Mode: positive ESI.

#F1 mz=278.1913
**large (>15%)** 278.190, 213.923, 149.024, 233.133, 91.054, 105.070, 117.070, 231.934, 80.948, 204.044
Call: Ion formula C20H24N+; adduct and structure open. Retention 3.6 min.

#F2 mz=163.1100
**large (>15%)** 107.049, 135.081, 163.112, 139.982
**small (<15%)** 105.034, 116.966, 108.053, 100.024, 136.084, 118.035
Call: Likely formula C11H14O ([M+H]+, ion C11H15O+). Retention 3.7 min.
Peak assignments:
- 105.034 = C7H5O+ loss of C4H10
- 107.049 = C7H7O+ loss of C4H8
- 135.081 = C9H11O+ loss of C2H4
- 163.112 = precursor

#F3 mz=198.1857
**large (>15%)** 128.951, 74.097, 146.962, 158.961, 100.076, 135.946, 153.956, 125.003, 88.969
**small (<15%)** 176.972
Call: Likely formula C12H23NO ([M+H]+, ion C12H24NO+). Much of the strong signal is not assigned to this ion. Retention 3.7 min.

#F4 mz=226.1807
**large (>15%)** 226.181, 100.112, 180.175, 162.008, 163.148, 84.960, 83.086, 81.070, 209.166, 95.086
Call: Likely formula C13H23NO2 ([M+H]+, ion C13H24NO2+). This scan alone may not settle the call. Retention 3.7 min.
Peak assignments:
- 81.070 = C6H9+
- 83.086 = C6H11+
- 95.086 = C7H11+
- 100.112 = C6H14N+
- 163.148 = C12H19+ loss of CH5NO2
- 180.175 = C12H22N+ loss of CH2O2
- 226.181 = precursor

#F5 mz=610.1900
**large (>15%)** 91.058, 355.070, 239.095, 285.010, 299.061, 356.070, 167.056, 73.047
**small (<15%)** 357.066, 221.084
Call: Likely siloxane background ion. Retention 3.8 min.

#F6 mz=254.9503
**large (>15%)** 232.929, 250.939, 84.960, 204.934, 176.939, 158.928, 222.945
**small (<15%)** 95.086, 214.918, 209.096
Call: Likely inorganic or metal-containing ion. Retention 3.8 min.

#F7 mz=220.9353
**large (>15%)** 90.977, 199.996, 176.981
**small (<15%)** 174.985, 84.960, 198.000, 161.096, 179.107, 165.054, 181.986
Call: Likely inorganic or metal-containing ion. Retention 3.8 min.

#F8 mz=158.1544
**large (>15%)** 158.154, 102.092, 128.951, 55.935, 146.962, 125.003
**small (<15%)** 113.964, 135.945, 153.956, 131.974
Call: Ion formula probably C9H20NO+. Much of the strong signal is not assigned to this ion. Retention 3.9 min.

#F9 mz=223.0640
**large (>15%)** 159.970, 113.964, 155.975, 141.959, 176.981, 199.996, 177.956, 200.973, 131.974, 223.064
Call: No confident match or formula. Retention 4.0 min.

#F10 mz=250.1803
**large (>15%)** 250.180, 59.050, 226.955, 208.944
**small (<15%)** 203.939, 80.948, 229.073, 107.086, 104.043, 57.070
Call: Ion formula C13H25NNaO2+; adduct and structure open. This ion alone may not settle the call. Retention 4.0 min.

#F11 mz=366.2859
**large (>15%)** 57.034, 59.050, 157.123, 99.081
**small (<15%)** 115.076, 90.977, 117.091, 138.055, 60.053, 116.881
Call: Likely formula C18H36O6 ([M+NH4]+, ion C18H40NO6+). This scan alone may not settle the call. Retention 4.1 min.
Peak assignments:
- 57.034 = C3H5O+
- 59.050 = C3H7O+
- 99.081 = C6H11O+
- 115.076 = C6H11O2+
- 117.091 = C6H13O2+
- 157.123 = C9H17O2+
Possible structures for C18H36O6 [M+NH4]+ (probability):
- C=CCOCC(C)OCC(C)OCC(C)OCC(C)OCC(C)O, p=34%
- C=CCOC(C)COC(C)COC(C)COC(C)COC(C)CO, p=15%
- CC1COC(C)COC(C)COC(C)COC(C)COC(C)CO1, p=15%
- none of these, p=36%

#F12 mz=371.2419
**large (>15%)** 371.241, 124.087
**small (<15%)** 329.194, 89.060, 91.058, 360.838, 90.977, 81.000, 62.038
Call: Likely formula C18H36O6 ([M+Na]+, ion C18H36NaO6+). This ion alone may not settle the call. Retention 4.1 min.
Peak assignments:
- 89.060 = C4H9O2+
- 329.194 = C15H30NaO6+ loss of C3H6
- 371.241 = precursor

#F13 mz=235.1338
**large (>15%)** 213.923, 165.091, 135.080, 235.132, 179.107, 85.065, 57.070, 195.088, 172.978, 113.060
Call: Ion formula probably C14H19O3+. Retention 4.3 min.
Peak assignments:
- 57.070 = C4H9+
- 85.065 = C5H9O+
- 113.060 = C6H9O2+
- 135.080 = C9H11O+
- 165.091 = C10H13O2+ loss of C4H6O
- 179.107 = C11H15O2+ loss of C3H4O
- 235.132 = precursor

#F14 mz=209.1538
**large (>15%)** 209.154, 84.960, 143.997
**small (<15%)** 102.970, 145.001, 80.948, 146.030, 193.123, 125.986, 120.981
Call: No annotation. Retention 4.4 min.

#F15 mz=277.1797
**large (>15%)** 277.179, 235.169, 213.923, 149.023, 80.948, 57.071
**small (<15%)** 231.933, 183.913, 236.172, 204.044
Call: Ion formula probably C17H25O3+. Retention 4.4 min.
Peak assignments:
- 57.071 = C4H9+
- 149.023 = C8H5O3+
- 235.169 = C15H23O2+ loss of C2H2O
- 277.179 = precursor

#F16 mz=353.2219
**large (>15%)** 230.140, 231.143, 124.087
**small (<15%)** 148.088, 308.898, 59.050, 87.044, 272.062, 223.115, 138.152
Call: Probably not a sample metabolite as such: magnesium adduct ion, MgC13H35N3O4S+. Retention 4.4 min.

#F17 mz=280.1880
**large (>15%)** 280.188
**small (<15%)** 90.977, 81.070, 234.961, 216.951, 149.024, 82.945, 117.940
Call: Ion formula C14H27NNaO3+; adduct and structure open. This ion alone may not settle the call. Retention 4.5 min.

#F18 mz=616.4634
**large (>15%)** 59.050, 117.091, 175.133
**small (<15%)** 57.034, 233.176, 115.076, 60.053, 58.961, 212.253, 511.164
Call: Likely PPG (10), CC(O)COC(C)COC(C)COC(C)COC(C)COC(C)COC(C)COC(C)COC(C)COC(C)CO (C30H62O11, [M+NH4]+). Class: Organooxygen compounds. Retention 4.5 min.
Peak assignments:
- 57.034 = C3H5O+
- 59.050 = C3H7O+
- 117.091 = C6H13O2+
- 175.133 = C9H19O3+
Possible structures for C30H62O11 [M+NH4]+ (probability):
- PPG (10), CC(O)COC(C)COC(C)COC(C)COC(C)COC(C)COC(C)COC(C)COC(C)COC(C)CO, p=81%
- CC(O)COC(C)COC(C)COC(C)COC(C)COCC(C)OCC(C)OCC(C)OCC(C)OCC(C)O, p=6%
- none of these, p=13%

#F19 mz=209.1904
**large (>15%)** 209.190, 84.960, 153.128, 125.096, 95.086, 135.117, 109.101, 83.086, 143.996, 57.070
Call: Ion formula C14H25O+; adduct and structure open. Retention 4.6 min.
Peak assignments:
- 57.070 = C4H9+
- 83.086 = C6H11+
- 95.086 = C7H11+
- 109.101 = C8H13+
- 125.096 = C8H13O+ loss of C6H12
- 135.117 = C10H15+ loss of C4H10O
- 153.128 = C10H17O+ loss of C4H8
- 209.190 = precursor
Possible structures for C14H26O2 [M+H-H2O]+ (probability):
- 2,4,7,9-Tetramethyl-5-decyne-4,7-diol, CC(C)CC(C)(O)C#CC(C)(O)CC(C)C, p=30%
- none of these, p=70%

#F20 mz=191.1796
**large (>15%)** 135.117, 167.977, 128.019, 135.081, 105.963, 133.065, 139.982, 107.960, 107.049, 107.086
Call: Ion formula probably C14H23+. Much of the strong signal is not assigned to this ion. Retention 4.6 min.

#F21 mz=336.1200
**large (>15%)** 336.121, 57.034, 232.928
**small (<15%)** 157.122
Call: Ion formula C18H19NNaO4+; adduct and structure open. This ion alone may not settle the call. Retention 4.6 min.

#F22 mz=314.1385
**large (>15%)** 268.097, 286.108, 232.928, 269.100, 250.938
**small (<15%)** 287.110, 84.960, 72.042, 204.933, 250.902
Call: Mass differences fit C2H4 to 286.108, C2H6O to 268.097. Retention 4.7 min.

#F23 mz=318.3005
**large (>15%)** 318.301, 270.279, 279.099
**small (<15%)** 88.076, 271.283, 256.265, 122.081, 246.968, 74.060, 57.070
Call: Ion formula probably C18H40NO3+. Retention 4.8 min.
Peak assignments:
- 57.070 = C4H9+
- 74.060 = C3H8NO+
- 88.076 = C4H10NO+
- 122.081 = C4H12NO3+
- 256.265 = C16H34NO+ loss of C2H6O2
- 270.279 = C17H36NO+ loss of CH4O2
- 318.301 = precursor

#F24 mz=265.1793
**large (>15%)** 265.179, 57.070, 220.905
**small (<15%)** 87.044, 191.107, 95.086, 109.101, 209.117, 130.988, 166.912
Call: Likely formula C16H24O3 ([M+H]+, ion C16H25O3+). Retention 4.8 min.
Peak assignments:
- 57.070 = C4H9+
- 87.044 = C4H7O2+
- 95.086 = C7H11+
- 109.101 = C8H13+
- 191.107 = C12H15O2+ loss of C4H10O
- 209.117 = C12H17O3+ loss of C4H8
- 265.179 = precursor
Possible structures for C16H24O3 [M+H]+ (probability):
- 2-(3,5-ditert-butyl-4-hydroxyphenyl)acetic acid, CC(C)(C)c1cc(CC(=O)O)cc(C(C)(C)C)c1O, p=17%
- Methyl 3,5-di-tert-butyl-4-hydroxybenzoate, COC(=O)c1cc(C(C)(C)C)c(O)c(C(C)(C)C)c1, p=13%
- none of these, p=70%

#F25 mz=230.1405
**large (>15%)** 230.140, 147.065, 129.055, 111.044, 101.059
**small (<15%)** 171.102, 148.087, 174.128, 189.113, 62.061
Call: Ion formula probably C11H20NO4+. Retention 4.8 min.
Peak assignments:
- 62.061 = C2H8NO+
- 101.059 = C5H9O2+
- 111.044 = C6H7O2+
- 129.055 = C6H9O3+
- 147.065 = C6H11O4+ loss of C5H9N
- 171.102 = C9H15O3+ loss of C2H5NO
- 189.113 = C9H17O4+ loss of C2H3N
- 230.140 = precursor

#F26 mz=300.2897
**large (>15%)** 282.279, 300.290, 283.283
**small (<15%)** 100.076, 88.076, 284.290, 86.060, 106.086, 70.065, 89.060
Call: Tentatively the lipid SPB 18:1;O2 (C18H37NO2, [M+H]+). Retention 4.9 min.
Peak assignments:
- 86.060 = C4H8NO+
- 88.076 = C4H10NO+
- 100.076 = C5H10NO+
- 282.279 = C18H36NO+ loss of H2O
- 300.290 = precursor

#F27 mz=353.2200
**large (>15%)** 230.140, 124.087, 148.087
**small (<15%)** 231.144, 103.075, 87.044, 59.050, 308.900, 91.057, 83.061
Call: Probably not a sample metabolite as such: magnesium adduct ion, MgC13H35N3O4S+. This scan alone may not settle the call. Retention 4.9 min.

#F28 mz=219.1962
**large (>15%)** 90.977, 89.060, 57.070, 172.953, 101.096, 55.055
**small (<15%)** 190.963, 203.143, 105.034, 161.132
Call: Likely formula C12H26O3 ([M+H]+, ion C12H27O3+). Class: Organooxygen compounds. Retention 4.9 min.
Peak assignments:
- 55.055 = C4H7+
- 57.070 = C4H9+
- 101.096 = C6H13O+
Possible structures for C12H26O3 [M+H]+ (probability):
- 1-[2-(2-butoxyethoxy)ethoxy]butane, CCCCOCCOCCOCCCC, p=52%
- none of these, p=48%

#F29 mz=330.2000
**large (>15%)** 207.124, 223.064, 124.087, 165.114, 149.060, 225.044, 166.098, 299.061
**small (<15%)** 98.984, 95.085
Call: No annotation. Retention 5.0 min.

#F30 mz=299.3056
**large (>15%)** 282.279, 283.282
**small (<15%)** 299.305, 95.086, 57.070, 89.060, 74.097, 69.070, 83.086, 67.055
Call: [M+H]+ of C18H38N2O; a weak lead is N-(2-aminoethyl)hexadecanamide, CCCCCCCCCCCCCCCC(=O)NCCN or something close to it. Retention 5.0 min.
Peak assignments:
- 57.070 = C4H9+
- 95.086 = C7H11+
- 282.279 = C18H36NO+ loss of NH3
- 299.305 = precursor
Possible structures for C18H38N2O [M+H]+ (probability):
- N-(2-aminoethyl)hexadecanamide, CCCCCCCCCCCCCCCC(=O)NCCN, p=59%
- none of these, p=41%

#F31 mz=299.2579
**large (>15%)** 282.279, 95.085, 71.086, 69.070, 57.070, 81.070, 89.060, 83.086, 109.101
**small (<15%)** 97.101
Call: Likely formula C18H34O3 ([M+H]+, ion C18H35O3+). Retention 5.0 min.
Peak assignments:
- 57.070 = C4H9+
- 69.070 = C5H9+
- 71.086 = C5H11+
- 81.070 = C6H9+
- 83.086 = C6H11+
- 95.085 = C7H11+
- 97.101 = C7H13+
- 109.101 = C8H13+
Possible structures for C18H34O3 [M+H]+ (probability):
- FA 18:1+1O, CCCCCCCCC1OC1CCCCCCCC(=O)O, p=8%
- none of these, p=92%

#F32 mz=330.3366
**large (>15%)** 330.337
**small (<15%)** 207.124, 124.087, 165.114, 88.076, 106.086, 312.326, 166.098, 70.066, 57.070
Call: Ion formula C20H44NO2+; adduct and structure open. Retention 5.1 min.

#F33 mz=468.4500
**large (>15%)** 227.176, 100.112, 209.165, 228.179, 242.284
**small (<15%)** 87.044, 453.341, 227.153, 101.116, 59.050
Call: By mass alone: 100.112 C6H14N+, 87.044 C4H7O2+. Retention 5.1 min.

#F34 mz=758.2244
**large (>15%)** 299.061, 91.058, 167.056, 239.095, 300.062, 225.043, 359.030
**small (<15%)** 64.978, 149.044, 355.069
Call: Likely siloxane background ion. Retention 5.1 min.

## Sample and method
Acquired on: Q Exactive
This injection: method: Q Exactive, Vanquish, DDA, positive mode; run type: blank
Project: cyclic peptide 94NPD2 - positive mode
